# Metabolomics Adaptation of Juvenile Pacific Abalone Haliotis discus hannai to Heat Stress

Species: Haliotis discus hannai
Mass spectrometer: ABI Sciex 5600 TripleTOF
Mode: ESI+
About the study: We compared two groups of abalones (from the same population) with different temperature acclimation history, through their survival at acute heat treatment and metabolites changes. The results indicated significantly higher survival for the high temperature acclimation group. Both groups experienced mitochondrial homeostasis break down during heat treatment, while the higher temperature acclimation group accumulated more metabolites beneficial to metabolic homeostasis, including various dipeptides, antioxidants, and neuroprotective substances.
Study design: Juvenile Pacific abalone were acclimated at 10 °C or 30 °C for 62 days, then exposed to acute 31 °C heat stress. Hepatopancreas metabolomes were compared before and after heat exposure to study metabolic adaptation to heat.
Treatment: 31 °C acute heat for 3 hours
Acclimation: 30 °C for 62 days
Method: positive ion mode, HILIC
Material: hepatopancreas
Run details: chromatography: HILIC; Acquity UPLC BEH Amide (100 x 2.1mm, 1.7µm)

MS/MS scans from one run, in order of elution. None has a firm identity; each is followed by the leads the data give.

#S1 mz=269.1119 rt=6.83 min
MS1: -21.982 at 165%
(45.0381,43)
(59.0531,65)
(75.0283,43)
(83.0502,43) (C5H7O+ (loss of C5H11N2NaO4))
(84.0817,999) (C5H10N+ (loss of C5H8NNaO5))
(85.0678,43)
(86.0609,43) (C4H8NO+ (loss of C6H10NNaO4))
(96.0539,43)
(111.0505,43)
(130.0874,132) (C6H12NO2+ (loss of C4H6NNaO3))
(137.0492,65)
(186.1478,43)
Tentatively 6-amino-2-(3-carboxypropanoylamino)hexanoic acid, NCCCCC(NC(=O)CCC(=O)O)C(=O)O (C10H18N2O5, [M+Na]+). Likely class: Carboxylic acids and derivatives. Another ion of the same compound would help confirm this. (p = 0.56)

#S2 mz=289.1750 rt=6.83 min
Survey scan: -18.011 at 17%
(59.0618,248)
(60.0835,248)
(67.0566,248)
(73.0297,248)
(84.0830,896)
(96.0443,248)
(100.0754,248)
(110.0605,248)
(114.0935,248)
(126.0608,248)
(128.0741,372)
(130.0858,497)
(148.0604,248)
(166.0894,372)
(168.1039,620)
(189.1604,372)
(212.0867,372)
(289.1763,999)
Ranked ion formulas (unconfirmed): C13H25N2O5+, score 0.75. If right, neutral C13H24N2O5, [M+H]+. Under C13H25N2O5+: assigned ions: 189.1604 C9H21N2O2+, 168.1039 C9H14NO2+, 148.0604 C5H10NO4+, 130.0858 C6H12NO2+, 114.0935 C6H12NO+, 110.0605 C6H8NO+, 100.0754 C5H10NO+, 96.0443 C5H6NO+, 84.0830 C5H10N+, 73.0297 C3H5O2+, 59.0618 C2H7N2+. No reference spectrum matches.

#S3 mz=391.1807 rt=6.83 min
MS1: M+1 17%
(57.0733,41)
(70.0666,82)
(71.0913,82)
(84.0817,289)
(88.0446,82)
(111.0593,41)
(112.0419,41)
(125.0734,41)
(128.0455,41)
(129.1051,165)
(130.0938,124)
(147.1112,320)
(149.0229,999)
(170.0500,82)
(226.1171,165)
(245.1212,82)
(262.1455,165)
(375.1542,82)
Fragments with one fitting formula: 84.0817 C5H10N+, 70.0666 C4H8N+. Formula: undetermined. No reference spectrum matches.

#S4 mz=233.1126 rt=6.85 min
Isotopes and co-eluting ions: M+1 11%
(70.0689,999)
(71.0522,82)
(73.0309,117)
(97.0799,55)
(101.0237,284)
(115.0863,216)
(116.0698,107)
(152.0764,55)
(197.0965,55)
Tentative composition C9H17N2O5+. This spectrum alone may not be enough to confirm it. Much of the strong signal is not assigned to this ion.

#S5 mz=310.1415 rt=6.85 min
(70.0677,999)
(98.0627,168)
(116.0713,196) (C5H10NO2+ (loss of C9H10N2O3))
(126.0560,161) (C6H8NO2+ (loss of C8H12N2O3))
(132.0678,54) (C5H10NO3+ (loss of C9H10N2O2))
(160.0618,40) (C6H10NO4+ (loss of C8H10N2O))
(195.1128,31)
(213.1234,844) (C10H17N2O3+ (loss of C4H3NO2))
Likely formula C14H19N3O5 ([M+H]+, ion C14H20N3O5+). Likely class: Carboxylic acids and derivatives. (p = 0.91).
Structure candidates for C14H19N3O5 [M+H]+, most likely first: Gln-Tyr, NC(=O)CCC(N)C(=O)NC(Cc1ccc(O)cc1)C(=O)O 0.52 | not listed 0.48

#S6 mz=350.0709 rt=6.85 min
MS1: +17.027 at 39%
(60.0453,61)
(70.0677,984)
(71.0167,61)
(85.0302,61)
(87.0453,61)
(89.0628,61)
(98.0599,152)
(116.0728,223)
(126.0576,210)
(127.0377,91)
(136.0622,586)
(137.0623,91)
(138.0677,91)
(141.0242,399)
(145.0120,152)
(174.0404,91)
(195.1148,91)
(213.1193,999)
Fragments with one fitting formula: 126.0576 C6H8NO2+, 116.0728 C5H10NO2+, 87.0453 C4H7O2+, 85.0302 C4H5O2+, 60.0453 C2H6NO+. Formula: undetermined. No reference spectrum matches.

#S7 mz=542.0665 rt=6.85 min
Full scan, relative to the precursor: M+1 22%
(70.0689,70)
(85.0314,141)
(97.0273,106)
(101.0604,70) (C5H9O2+)
(136.0606,875) (C4H10NO4+)
(148.0620,70)
(171.0685,106)
(232.0874,141)
(245.1189,106)
(246.1210,141)
(251.9176,70)
(269.9244,70) (C4H2NO9P2+)
(348.0754,106)
(366.1639,70)
(381.1550,106)
(425.2016,70)
(428.0257,999)
(542.0634,106)
Tentative composition C15H22N5O13P2+. Likely class: Purine nucleotides. (p = 0.86)

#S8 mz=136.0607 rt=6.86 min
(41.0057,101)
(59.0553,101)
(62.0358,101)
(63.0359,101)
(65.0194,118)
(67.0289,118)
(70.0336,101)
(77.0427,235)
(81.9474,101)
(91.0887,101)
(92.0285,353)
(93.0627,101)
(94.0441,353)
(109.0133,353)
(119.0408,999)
Tentative composition C5H6N5+. This spectrum alone may not be enough to confirm it. Much of the strong signal is not assigned to this ion.
